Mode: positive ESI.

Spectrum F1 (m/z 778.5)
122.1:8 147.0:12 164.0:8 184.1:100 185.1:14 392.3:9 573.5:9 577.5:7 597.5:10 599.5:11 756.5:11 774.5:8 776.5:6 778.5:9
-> Likely the lipid PC 36:6 (C44H76NO8P, [M+H]+). Confidence 0.75. RT 50.8 min.

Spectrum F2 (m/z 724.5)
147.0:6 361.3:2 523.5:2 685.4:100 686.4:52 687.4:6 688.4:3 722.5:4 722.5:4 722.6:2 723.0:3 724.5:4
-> Tentative composition C39H76NNaO7P+. This ion alone may not settle the call. RT 51.1 min.

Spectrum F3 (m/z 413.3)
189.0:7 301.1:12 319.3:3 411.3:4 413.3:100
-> Tentatively Diisooctyl phthalate, CC(C)CCCCCOC(=O)c1ccccc1C(=O)OCCCCCC(C)C or a related isomer (C24H38O4, [M+Na]+). Class: Benzene and substituted derivatives. Confidence 0.54. RT 51.2 min.
Chance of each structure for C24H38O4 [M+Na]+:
- Dioctyl Phthalate, CCCCCCCCOC(=O)c1ccccc1C(=O)OCCCCCCCC: 30%
- Diisooctyl phthalate, CC(C)CCCCCOC(=O)c1ccccc1C(=O)OCCCCCC(C)C: 8%
- CCCCCCC(C)OC(=O)c1ccccc1C(=O)OC(C)CCCCCC: 5%
- bis(2-methylheptyl) benzene-1,2-dicarboxylate, CCCCCC(C)COC(=O)c1ccccc1C(=O)OCC(C)CCCCC: 3%
- other: 54%

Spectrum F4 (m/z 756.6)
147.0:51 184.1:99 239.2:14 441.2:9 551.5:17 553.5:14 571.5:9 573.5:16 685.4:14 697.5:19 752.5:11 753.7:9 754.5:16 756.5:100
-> Tentative composition C40H80NNaO8P+. Confidence 0.59. RT 51.2 min.

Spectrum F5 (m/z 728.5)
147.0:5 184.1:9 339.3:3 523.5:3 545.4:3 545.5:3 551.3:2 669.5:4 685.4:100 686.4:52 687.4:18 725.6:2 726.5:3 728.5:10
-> Tentative composition C38H76NNaO8P+. This ion alone may not settle the call. RT 51.4 min.

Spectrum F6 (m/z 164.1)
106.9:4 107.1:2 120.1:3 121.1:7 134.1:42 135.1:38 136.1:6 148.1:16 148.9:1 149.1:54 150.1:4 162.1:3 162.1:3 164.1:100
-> Likely formula C11H17N ([M+H]+, ion C11H18N+). Confidence 0.79. RT 51.6 min.

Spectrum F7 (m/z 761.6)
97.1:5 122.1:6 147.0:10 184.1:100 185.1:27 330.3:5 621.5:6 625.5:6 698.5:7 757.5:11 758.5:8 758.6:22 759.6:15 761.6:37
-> Tentatively the lipid PC 34:1 (C42H82NO8P, [M+H]+). The selected precursor is its M+1 isotope peak. Confidence 0.65. RT 51.7 min.

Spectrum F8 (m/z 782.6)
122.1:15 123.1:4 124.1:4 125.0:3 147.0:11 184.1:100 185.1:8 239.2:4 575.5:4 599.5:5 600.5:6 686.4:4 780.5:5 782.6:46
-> Tentative composition C42H82NNaO8P+. Class: Glycerophospholipids. Confidence 0.68. RT 51.8 min.

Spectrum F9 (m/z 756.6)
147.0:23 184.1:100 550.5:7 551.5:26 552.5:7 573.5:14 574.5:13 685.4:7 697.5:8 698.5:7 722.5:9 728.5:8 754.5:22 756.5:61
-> Likely formula C42H78NO8P ([M+H]+, ion C42H79NO8P+). Confidence 0.75. RT 51.8 min.

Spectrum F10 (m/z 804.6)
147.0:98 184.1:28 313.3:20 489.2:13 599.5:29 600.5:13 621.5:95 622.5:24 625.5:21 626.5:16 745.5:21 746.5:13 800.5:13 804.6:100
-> Tentative composition C46H79NO8P+. Class: Glycerophospholipids. Confidence 0.75. RT 51.8 min.

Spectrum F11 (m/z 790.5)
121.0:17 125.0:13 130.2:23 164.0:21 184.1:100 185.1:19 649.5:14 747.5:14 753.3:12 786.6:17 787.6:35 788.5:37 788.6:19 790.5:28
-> Tentative composition C45H77NO8P+. RT 51.8 min.

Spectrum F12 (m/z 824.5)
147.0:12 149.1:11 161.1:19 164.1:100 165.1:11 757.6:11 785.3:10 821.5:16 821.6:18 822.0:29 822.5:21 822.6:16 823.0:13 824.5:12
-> Tentative composition C43H80NNaO10P+. This ion alone may not settle the call. Confidence 0.66. RT 51.8 min.

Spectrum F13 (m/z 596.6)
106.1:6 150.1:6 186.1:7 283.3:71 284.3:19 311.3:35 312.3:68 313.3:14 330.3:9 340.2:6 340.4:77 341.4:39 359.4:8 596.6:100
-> Tentative composition C38H78NO3+. Confidence 0.59. RT 52.1 min.

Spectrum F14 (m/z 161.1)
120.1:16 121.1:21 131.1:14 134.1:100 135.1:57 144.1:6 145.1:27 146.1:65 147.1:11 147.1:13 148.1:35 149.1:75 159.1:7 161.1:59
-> Tentative composition C10H13N2+. Confidence 0.68. RT 52.2 min.

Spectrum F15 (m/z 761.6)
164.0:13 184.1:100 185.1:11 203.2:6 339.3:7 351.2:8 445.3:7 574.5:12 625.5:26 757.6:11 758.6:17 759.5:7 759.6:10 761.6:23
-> Likely the lipid PC 34:1 (C42H82NO8P, [M+H]+). The selected precursor is its M+1 isotope peak. Confidence 0.84. RT 52.2 min.

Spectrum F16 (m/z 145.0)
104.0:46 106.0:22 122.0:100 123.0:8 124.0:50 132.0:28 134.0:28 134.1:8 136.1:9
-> Likely inorganic or metal-containing ion. Confidence 0.80. RT 52.5 min.

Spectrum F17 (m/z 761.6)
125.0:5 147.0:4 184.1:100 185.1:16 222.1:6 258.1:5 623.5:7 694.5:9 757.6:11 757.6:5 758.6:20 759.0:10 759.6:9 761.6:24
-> Likely the lipid PC 34:1 (C42H82NO8P, [M+H]+). The selected precursor is its M+1 isotope peak. Confidence 0.85. RT 52.8 min.

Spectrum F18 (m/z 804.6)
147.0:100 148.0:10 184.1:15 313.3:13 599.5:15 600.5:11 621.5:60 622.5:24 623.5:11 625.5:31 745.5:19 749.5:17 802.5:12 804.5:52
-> Likely formula C44H80NO8P ([M+Na]+, ion C44H80NNaO8P+). Class: Glycerophospholipids. Confidence 0.75. RT 52.9 min.

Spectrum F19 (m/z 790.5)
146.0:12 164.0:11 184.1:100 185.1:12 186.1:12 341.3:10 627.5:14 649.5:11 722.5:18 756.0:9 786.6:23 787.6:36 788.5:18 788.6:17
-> Tentative composition C45H77NO8P+. RT 53.1 min.

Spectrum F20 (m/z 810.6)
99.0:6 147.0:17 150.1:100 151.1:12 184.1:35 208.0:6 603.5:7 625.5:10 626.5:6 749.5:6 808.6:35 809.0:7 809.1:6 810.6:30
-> Likely the lipid PC 38:4 (C46H84NO8P, [M+H]+). Confidence 0.75. RT 53.1 min.

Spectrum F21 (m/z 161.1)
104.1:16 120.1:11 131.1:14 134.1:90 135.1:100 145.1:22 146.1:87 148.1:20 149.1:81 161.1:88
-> Tentative composition C10H13N2+. This scan alone may not settle the call. RT 53.2 min.

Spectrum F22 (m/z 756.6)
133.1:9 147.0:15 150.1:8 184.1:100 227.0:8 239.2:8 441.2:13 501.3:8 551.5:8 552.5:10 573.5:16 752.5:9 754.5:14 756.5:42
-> Likely formula C42H78NO8P ([M+H]+, ion C42H79NO8P+). Class: Glycerophospholipids. Confidence 0.81. RT 53.3 min.

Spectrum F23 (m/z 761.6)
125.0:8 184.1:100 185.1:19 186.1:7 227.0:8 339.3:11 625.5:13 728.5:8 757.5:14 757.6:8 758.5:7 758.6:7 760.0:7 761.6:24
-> Likely the lipid PC 34:1 (C42H82NO8P, [M+H]+). The selected precursor is its M+1 isotope peak. Confidence 0.86. RT 53.5 min.

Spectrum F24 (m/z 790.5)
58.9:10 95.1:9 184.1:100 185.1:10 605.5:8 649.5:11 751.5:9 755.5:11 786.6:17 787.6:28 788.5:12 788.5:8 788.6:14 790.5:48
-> Tentative composition C45H77NO8P+. Confidence 0.58. RT 53.6 min.

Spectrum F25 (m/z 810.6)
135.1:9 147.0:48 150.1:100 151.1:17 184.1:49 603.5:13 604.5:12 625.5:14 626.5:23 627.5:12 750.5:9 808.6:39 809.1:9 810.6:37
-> Likely formula C46H84NO8P ([M+H]+, ion C46H85NO8P+). Confidence 0.74. RT 53.7 min.

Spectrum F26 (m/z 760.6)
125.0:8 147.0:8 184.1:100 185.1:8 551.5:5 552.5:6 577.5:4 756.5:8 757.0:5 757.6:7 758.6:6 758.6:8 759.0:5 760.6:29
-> Likely formula C42H82NO8P ([M+H]+, ion C42H83NO8P+). Class: Glycerophospholipids. Confidence 0.88. RT 53.7 min.

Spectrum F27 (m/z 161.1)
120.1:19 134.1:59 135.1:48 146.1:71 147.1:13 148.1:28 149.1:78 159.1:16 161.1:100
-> Likely formula C10H12N2 ([M+H]+, ion C10H13N2+). RT 53.7 min.

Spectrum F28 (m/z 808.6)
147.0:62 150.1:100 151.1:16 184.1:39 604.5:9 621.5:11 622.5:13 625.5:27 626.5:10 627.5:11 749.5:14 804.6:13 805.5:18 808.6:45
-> Likely the lipid PC 38:5 (C46H82NO8P, [M+H]+). Confidence 0.75. RT 53.8 min.

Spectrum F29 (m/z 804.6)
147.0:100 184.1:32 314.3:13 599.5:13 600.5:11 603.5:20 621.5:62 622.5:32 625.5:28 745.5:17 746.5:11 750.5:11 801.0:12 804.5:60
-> Likely the lipid PC 38:7 (C46H78NO8P, [M+H]+). Confidence 0.75. RT 53.9 min.

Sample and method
Organism or sample type: Homo sapiens
MS platform: maXis
Study design: Metabolomics of human cystic fibrosis lung tissue samples analysed by mass spectrometry.
Run details: method: maXis instrument; material: lung tissue; clinical group: cystic fibrosis
Data set: CysticFibrosis LungTissue
Repository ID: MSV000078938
